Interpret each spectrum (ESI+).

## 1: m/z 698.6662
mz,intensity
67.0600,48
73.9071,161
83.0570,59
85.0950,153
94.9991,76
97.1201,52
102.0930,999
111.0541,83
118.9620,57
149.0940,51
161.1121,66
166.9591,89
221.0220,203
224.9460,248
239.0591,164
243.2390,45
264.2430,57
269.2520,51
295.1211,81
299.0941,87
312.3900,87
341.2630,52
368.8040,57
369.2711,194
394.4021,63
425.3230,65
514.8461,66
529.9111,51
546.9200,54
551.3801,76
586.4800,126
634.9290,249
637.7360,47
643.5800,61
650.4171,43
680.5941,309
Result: Tentative composition C43H88NO5+. Much of the strong signal is not assigned to this ion. Retention 32.5 min.

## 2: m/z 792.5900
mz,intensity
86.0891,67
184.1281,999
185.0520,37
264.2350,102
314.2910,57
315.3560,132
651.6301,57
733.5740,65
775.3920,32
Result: Tentative composition C46H83NO7P+. Much of the strong signal is not assigned to this ion. Retention 32.5 min.

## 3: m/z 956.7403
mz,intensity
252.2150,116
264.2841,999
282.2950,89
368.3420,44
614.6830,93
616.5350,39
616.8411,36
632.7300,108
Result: Tentative composition C54H102NO12+. This scan alone may not settle the call. Much of the strong signal is not assigned to this ion. Retention 32.5 min.

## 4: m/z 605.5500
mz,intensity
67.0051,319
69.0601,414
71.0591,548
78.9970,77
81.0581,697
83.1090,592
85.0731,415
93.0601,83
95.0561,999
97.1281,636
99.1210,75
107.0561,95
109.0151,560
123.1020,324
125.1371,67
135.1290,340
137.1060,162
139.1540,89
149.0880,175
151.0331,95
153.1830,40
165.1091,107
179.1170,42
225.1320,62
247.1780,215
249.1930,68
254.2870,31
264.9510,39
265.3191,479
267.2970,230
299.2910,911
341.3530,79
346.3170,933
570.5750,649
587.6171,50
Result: Tentative composition C39H73O4+. This scan alone may not settle the call. Retention 32.5 min.

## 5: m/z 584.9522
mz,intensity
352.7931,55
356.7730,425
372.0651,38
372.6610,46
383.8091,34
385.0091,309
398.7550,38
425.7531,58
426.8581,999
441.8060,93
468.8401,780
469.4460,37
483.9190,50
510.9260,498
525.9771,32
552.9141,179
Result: Likely inorganic or metal-containing ion. Estimated probability 0.65. Retention 32.5 min.

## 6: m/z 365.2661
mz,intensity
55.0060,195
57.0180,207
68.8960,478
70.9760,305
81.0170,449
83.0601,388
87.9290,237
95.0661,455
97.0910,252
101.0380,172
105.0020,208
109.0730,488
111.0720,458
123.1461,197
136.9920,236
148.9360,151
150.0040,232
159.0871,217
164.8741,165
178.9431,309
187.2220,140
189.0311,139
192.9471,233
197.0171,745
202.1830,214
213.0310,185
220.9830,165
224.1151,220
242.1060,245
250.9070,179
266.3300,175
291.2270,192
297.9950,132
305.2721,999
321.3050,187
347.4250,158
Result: Not annotated. Retention 32.5 min.

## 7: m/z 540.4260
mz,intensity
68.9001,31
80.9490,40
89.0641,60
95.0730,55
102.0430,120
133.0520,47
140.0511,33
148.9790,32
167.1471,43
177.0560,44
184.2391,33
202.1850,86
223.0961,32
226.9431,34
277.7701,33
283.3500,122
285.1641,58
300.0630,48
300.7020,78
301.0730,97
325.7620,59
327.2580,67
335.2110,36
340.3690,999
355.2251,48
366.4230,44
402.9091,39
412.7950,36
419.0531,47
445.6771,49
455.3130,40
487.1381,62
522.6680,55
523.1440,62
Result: Tentative composition C31H58NO6+. Estimated probability 0.57. Retention 32.5 min.

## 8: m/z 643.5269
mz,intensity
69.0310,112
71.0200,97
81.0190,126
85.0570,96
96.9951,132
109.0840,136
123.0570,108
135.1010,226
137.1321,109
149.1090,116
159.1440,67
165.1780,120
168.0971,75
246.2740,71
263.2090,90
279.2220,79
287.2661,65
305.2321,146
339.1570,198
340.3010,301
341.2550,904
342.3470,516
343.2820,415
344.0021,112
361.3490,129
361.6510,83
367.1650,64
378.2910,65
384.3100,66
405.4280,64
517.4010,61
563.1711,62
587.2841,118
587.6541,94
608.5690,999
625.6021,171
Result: Tentative composition C39H72NaO5+. This ion alone may not settle the call. Retention 32.5 min.

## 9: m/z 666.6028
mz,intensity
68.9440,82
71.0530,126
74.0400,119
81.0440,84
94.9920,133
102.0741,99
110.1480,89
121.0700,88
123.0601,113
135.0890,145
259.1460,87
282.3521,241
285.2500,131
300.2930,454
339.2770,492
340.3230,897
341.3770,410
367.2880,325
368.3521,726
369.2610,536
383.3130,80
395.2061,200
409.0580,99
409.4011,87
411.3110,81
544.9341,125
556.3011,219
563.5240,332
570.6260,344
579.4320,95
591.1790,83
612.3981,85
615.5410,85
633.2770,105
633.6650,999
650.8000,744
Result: Composition C41H80NO5+; not identified further. This scan alone may not settle the call. Much of the strong signal is not assigned to this ion. Retention 32.5 min.

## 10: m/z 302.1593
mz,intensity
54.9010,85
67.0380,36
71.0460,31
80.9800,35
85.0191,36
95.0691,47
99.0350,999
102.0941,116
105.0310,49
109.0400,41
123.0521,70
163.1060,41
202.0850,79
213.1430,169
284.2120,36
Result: Tentative composition C14H24NO6+. This scan alone may not settle the call. Much of the strong signal is not assigned to this ion. Retention 32.5 min.

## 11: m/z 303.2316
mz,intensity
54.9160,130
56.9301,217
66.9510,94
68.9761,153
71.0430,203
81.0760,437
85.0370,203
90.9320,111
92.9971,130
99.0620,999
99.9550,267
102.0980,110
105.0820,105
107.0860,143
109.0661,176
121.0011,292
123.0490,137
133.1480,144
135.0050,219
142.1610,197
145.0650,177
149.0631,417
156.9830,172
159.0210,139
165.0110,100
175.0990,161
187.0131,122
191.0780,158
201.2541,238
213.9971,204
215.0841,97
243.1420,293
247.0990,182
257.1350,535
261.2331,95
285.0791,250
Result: Tentative composition C20H31O2+. Much of the strong signal is not assigned to this ion. Retention 32.5 min.

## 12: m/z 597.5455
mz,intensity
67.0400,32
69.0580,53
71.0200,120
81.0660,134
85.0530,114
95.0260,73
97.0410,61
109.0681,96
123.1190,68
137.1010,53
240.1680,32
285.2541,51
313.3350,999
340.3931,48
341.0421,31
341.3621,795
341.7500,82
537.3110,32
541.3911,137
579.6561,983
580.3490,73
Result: Tentative composition C37H73O5+. This scan alone may not settle the call. Much of the strong signal is not assigned to this ion. Retention 32.5 min.

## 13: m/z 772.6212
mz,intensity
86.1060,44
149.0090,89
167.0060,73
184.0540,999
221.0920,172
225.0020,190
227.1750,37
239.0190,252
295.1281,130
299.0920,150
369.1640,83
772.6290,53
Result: Tentative composition C44H87NO7P+. This scan alone may not settle the call. Much of the strong signal is not assigned to this ion. Retention 32.5 min.

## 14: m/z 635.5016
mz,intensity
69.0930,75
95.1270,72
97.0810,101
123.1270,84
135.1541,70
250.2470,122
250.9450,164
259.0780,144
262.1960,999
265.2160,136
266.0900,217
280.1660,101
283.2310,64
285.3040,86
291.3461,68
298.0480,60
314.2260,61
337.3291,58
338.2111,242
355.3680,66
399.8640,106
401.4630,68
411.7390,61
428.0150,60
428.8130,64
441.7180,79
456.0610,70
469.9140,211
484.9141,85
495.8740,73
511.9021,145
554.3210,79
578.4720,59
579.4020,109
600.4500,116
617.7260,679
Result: Tentative composition C37H72KO5+. This ion alone may not settle the call. Much of the strong signal is not assigned to this ion. Retention 32.5 min.

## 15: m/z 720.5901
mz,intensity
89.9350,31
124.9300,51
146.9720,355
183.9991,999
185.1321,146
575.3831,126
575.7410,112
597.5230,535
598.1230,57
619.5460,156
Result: Tentative composition C40H83NO7P+. Estimated probability 0.72. Retention 32.5 min.
Peak assignments: 146.9720 C3H2NO4P+• | 183.9991 C3H7NO6P+ | 185.1321 C14H17+

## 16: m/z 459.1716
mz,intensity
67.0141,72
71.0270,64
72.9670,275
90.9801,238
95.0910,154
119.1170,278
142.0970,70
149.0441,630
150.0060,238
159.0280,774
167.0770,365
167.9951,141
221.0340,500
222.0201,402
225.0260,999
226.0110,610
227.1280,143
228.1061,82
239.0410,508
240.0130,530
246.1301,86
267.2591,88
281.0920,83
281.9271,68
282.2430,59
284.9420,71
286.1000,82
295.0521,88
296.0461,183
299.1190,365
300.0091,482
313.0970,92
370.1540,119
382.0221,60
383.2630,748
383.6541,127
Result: Unknown. Retention 32.5 min.

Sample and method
Organism: Homo sapiens
Instrument: Orbitrap Eclipse
Material: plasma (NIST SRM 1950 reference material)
Method: MS/MS in quadrupole linear ion trap
Title: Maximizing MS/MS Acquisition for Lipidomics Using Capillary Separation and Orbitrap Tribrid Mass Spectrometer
Tags: lipidomics, nanoLC, tribrid instrument
